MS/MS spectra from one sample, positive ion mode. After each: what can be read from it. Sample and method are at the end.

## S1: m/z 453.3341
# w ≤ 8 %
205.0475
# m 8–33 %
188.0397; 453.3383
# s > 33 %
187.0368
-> Tentative composition C28H46NaO3+. Elutes at 10.7 min.
Assigned peaks: 453.3383: precursor; 187.0368: C9H8NaO3+
Structure candidates for C28H46O3 [M+Na]+, most likely first: Cc1c(O)cc2c(c1C=O)OC(C)(CCCC(C)CCCC(C)CCCC(C)C)CC2 (0.11); Cc1cc(O)c(C=O)c2c1OC(C)(CCCC(C)CCCC(C)CCCC(C)C)CC2 (0.10); CC(=O)c1c(O)ccc2c1OC(C)(CCCC(C)CCCC(C)CCCC(C)C)CC2 (0.06); CC(=O)c1cc2c(cc1O)OC(C)(CCCC(C)CCCC(C)CCCC(C)C)CC2 (0.04); none of these (0.69)

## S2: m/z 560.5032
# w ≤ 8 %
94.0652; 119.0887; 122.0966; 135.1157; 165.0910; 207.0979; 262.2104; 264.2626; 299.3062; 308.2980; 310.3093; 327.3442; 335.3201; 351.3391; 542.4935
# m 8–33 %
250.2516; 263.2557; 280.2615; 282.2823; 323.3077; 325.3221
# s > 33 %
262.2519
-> C34H67NNaO3+; most likely C34H67NO3 as [M+Na]+. No structure assigned. This ion alone may not settle the call. Elutes at 10.7 min.
Assigned peaks: 310.3093: C20H40NO+; 280.2615: C16H35NNaO+; 262.2519: C18H32N+; 165.0910: C10H13O2+; 122.0966: C8H12N+; 94.0652: C6H8N+

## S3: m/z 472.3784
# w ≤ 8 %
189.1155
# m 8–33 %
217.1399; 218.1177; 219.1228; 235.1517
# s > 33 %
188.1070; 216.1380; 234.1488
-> Tentative composition C30H50NO3+. Elutes at 10.7 min.
Assigned peaks: 234.1488: C14H20NO2+; 218.1177: C13H16NO2+; 216.1380: C14H18NO+; 188.1070: C12H14NO+

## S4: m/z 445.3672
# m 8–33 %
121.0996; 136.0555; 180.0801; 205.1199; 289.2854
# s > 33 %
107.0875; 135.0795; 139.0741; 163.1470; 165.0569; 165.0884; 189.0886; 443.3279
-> Ion formula C29H49O3+; adduct and structure open. This scan alone may not settle the call. Elutes at 10.7 min.

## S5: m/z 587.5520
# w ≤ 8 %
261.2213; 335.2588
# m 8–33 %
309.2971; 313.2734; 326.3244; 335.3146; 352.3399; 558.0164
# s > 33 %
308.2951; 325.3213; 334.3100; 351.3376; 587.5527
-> C38H71N2O2+; most likely C38H70N2O2 as [M+H]+. No structure assigned. Elutes at 10.7 min.
Assigned peaks: 587.5527: precursor; 351.3376: C22H43N2O+; 334.3100: C22H40NO+; 325.3213: C20H41N2O+; 308.2951: C20H38NO+; 261.2213: C18H29O+
Structure candidates for C38H70N2O2 [M+H]+, most likely first: CCCCCC=CCC=CCCCCCCCC(=O)NCCCCNC(=O)CCCCCCCC=CCCCCCC (in silico) (0.16); none of these (0.84)

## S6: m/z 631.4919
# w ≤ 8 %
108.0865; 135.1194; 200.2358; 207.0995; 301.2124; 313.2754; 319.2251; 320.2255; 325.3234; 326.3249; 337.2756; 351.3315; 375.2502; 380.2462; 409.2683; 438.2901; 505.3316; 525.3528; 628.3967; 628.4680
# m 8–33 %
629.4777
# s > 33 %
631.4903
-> Ion formula C37H68NaO6+; adduct and structure open. This scan alone may not settle the call. Elutes at 10.7 min.

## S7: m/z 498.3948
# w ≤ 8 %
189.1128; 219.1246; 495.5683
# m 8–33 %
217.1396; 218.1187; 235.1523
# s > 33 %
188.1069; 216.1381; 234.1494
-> Tentative composition C32H52NO3+. Elutes at 10.7 min.
Assigned peaks: 234.1494: C14H20NO2+; 216.1381: C14H18NO+; 188.1069: C12H14NO+

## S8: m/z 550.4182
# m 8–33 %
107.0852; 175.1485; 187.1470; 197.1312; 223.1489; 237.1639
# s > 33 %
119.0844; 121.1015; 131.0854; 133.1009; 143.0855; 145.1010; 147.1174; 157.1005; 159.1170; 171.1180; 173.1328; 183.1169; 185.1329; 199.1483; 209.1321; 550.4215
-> Low-mass fragments fit 173.1328 C13H17+, 159.1170 C12H15+, 157.1005 C12H13+, 147.1174 C11H15+, 145.1010 C11H13+, 143.0855 C11H11+, 133.1009 C10H13+, 131.0854 C10H11+, 121.1015 C9H13+, 107.0852 C8H11+. Formula: undetermined. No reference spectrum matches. Elutes at 10.8 min.

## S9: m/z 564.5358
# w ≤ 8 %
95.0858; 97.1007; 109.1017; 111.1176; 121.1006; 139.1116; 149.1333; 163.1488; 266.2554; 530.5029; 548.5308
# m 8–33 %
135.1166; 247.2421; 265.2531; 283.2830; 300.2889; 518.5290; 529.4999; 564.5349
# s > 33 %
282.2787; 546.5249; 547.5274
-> Probably Cer 36:2;O2, C36H69NO3, as [M+H]+. Elutes at 10.8 min.
Assigned peaks: 564.5349: precursor; 546.5249: C36H68NO2+; 518.5290: C35H68NO+; 300.2889: C18H38NO2+; 282.2787: C18H36NO+; 265.2531: C18H33O+; 247.2421: C18H31+; 163.1488: C12H19+; 149.1333: C11H17+; 139.1116: C9H15O+; 135.1166: C10H15+; 121.1006: C9H13+; 111.1176: C8H15+; 109.1017: C8H13+; 97.1007: C7H13+; 95.0858: C7H11+

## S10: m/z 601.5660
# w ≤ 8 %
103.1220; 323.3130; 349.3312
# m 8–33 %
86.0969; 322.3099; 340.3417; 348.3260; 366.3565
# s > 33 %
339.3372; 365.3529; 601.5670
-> C39H73N2O2+; most likely C39H72N2O2 as [M+H]+. No structure assigned. Likely class: Fatty Acyls. Elutes at 10.8 min.
Assigned peaks: 601.5670: precursor; 365.3529: C23H45N2O+; 348.3260: C23H42NO+; 339.3372: C21H43N2O+; 322.3099: C21H40NO+; 103.1220: C5H15N2+; 86.0969: C5H12N+
Structure candidates for C39H72N2O2 [M+H]+, most likely first: CCCCCC=CCC=CCCCCCCCC(=O)NCCCCCNC(=O)CCCCCCCC=CCCCCCC (in silico) (0.21); none of these (0.79)

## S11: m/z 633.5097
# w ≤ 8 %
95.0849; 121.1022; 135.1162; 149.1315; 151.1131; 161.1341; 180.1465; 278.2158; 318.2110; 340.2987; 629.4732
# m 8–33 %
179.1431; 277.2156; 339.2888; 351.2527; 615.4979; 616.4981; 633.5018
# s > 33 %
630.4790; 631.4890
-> Ion formula C39H69O6+; adduct and structure open. This scan alone may not settle the call. Elutes at 10.9 min.

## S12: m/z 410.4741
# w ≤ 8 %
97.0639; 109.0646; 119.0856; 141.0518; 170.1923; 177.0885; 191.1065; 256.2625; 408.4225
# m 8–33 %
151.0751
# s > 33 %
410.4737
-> Low-mass fragments fit 119.0856 C9H11+, 109.0646 C7H9O+. Formula: undetermined. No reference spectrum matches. Elutes at 10.9 min.

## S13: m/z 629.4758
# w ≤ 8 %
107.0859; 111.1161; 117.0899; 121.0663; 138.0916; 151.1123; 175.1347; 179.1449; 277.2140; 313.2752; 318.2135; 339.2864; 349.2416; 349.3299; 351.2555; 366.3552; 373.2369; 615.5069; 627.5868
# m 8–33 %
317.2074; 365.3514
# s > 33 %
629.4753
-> Ion formula C37H66NaO6+; adduct and structure open. This scan alone may not settle the call. Elutes at 10.9 min.

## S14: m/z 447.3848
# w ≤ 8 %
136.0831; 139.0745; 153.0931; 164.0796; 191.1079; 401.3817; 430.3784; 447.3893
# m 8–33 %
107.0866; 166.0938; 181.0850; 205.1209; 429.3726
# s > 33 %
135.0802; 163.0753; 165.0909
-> C29H51O3+; most likely C29H50O3 as [M+H]+. No structure assigned. Likely class: Prenol lipids. Elutes at 11.0 min.
Assigned peaks: 429.3726: C29H49O2+; 181.0850: C10H13O3+; 165.0909: C10H13O2+; 163.0753: C10H11O2+; 139.0745: C8H11O2+; 135.0802: C9H11O+
Structure candidates for C29H50O3 [M+H]+, most likely first: Tocopherylquinone, CC1=C(C)C(=O)C(CCC(C)(O)CCCC(C)CCCC(C)CCCC(C)C)=C(C)C1=O (0.50); CC1=C(C)C(=O)C2(CCC(C)CCCC(C)CCCC(C)CCCC(C)C)OC2(C)C1=O (0.06); CC1=C(C)C2=C(CCC(C)(CCCC(C)CCCC(C)CCCC(C)C)O2)C(C)(O)C1=O (0.06); Cc1c(O)c(C)c2c(c1CO)OC(C)(CCCC(C)CCCC(C)CCCC(C)C)CC2 (0.05); CC1=C(C)C(C)(O)C(=O)C2=C1OC(C)(CCCC(C)CCCC(C)CCCC(C)C)CC2 (0.04); none of these (0.29)

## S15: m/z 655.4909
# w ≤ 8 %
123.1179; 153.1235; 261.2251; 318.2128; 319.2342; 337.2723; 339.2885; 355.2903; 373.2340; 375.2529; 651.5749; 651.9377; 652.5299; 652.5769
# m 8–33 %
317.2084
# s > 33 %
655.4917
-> Tentative composition C39H68NaO6+. Elutes at 11.0 min.
Assigned peaks: 655.4917: precursor; 375.2529: C23H35O4+; 373.2340: C21H34NaO4+; 339.2885: C21H39O3+; 317.2084: C18H30NaO3+

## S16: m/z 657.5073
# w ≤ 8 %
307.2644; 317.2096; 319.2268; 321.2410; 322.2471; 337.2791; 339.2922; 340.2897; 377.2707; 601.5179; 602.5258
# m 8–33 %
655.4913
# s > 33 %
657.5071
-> Ion formula C39H70NaO6+; adduct and structure open. Elutes at 11.0 min.

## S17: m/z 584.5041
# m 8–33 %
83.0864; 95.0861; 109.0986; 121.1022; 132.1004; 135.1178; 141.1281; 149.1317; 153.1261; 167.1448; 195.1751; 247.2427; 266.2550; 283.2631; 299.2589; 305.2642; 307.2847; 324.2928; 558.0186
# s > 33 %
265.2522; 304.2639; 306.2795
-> C38H66NO3+; most likely C38H65NO3 as [M+H]+. No structure assigned. This scan alone may not settle the call. Elutes at 11.0 min.
Assigned peaks: 306.2795: C20H36NO+; 304.2639: C20H34NO+; 299.2589: C18H35O3+; 283.2631: C18H35O2+; 265.2522: C18H33O+; 247.2427: C18H31+; 195.1751: C13H23O+; 149.1317: C11H17+; 141.1281: C9H17O+; 95.0861: C7H11+; 83.0864: C6H11+

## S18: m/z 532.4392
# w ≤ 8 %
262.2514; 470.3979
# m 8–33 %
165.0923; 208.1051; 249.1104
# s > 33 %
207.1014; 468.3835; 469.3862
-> Tentative composition C33H58NO4+. This scan alone may not settle the call. Elutes at 11.1 min.
Assigned peaks: 470.3979: C31H52NO2+; 468.3835: C31H50NO2+; 207.1014: C12H15O3+

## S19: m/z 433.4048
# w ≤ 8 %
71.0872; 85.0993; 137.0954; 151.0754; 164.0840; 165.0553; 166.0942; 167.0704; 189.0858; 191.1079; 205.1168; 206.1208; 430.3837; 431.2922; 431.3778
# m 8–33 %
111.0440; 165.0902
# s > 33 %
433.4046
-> Tentatively 5-Tricosyl-1,3-benzenediol, CCCCCCCCCCCCCCCCCCCCCCCc1cc(O)cc(O)c1 or a related isomer (C29H52O2, [M+H]+). Likely class: Phenols. This scan alone may not settle the call. Elutes at 11.1 min.
Assigned peaks: 433.4046: precursor; 165.0902: C10H13O2+; 151.0754: C9H11O2+; 137.0954: C9H13O+; 111.0440: C6H7O2+
Structure candidates for C29H52O2 [M+H]+, most likely first: 5-Tricosyl-1,3-benzenediol, CCCCCCCCCCCCCCCCCCCCCCCc1cc(O)cc(O)c1 (0.58); 4-tricosylbenzene-1,3-diol, CCCCCCCCCCCCCCCCCCCCCCCc1ccc(O)cc1O (0.07); none of these (0.35)

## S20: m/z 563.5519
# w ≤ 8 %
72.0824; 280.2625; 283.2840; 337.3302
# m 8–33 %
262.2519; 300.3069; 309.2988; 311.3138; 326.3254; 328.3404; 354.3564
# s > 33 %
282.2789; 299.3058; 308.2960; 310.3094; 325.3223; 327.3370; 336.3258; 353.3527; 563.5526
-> C36H71N2O2+; most likely C36H70N2O2 as [M+H]+. No structure assigned. Elutes at 11.1 min.
Assigned peaks: 563.5526: precursor; 353.3527: C22H45N2O+; 336.3258: C22H42NO+; 327.3370: C20H43N2O+; 325.3223: C20H41N2O+; 310.3094: C20H40NO+; 299.3058: C18H39N2O+; 282.2789: C18H36NO+; 280.2625: C18H34NO+; 262.2519: C18H32N+
Structure candidates for C36H70N2O2 [M+H]+, most likely first: CCCCCCC=CCCCCCCCC(=O)NCCCCNC(=O)CCCCCCCCCCCCCCC (in silico) (0.14); N-[2-(hexadecanoylamino)ethyl]octadec-9-enamide, CCCCCCCCC=CCCCCCCCC(=O)NCCNC(=O)CCCCCCCCCCCCCCC (0.08); CCCCCCCCC=CCCCCCCCC(=O)NCCCCNC(=O)CCCCCCCCCCCCC (in silico) (0.06); none of these (0.72)

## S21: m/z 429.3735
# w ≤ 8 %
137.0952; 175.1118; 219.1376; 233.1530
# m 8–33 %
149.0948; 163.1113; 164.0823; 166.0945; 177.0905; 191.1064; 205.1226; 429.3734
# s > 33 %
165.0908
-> C29H49O2+; most likely C29H48O2 as [M+H]+. No structure assigned. Likely class: Prenol lipids. Elutes at 11.1 min.
Assigned peaks: 429.3734: precursor; 233.1530: C15H21O2+; 219.1376: C14H19O2+; 205.1226: C13H17O2+; 191.1064: C12H15O2+; 177.0905: C11H13O2+; 175.1118: C12H15O+; 165.0908: C10H13O2+; 164.0823: C10H12O2+•; 163.1113: C11H15O+; 137.0952: C9H13O+
Structure candidates for C29H48O2 [M+H]+, most likely first: C=C(C)CCCC(C)CCCC(C)CCCC1(C)CCc2c(C)c(O)c(C)c(C)c2O1 (0.30); C=C(C)C(CCC(C)CCCC(C)C)CCC1(C)CCc2c(C)c(O)c(C)c(C)c2O1 (0.03); none of these (0.67)

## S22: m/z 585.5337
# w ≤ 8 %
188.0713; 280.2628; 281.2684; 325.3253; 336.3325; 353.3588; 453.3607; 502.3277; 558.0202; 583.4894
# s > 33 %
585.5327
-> Ion formula C36H70N2NaO2+; adduct and structure open. This ion alone may not settle the call. Elutes at 11.1 min.

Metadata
Source given for the study: food metagenome
MS platform: maXis
Study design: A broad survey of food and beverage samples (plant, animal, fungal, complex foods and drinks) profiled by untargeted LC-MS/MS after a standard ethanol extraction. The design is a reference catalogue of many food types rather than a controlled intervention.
Setting: solid material, frozen
Method: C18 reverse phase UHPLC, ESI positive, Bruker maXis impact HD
Food category: food_source_complex
Extract: ethanol-water (19:1)
Material: Other_meats_based_zoo
Title: GFOP - Food - Beverage - Data set 1
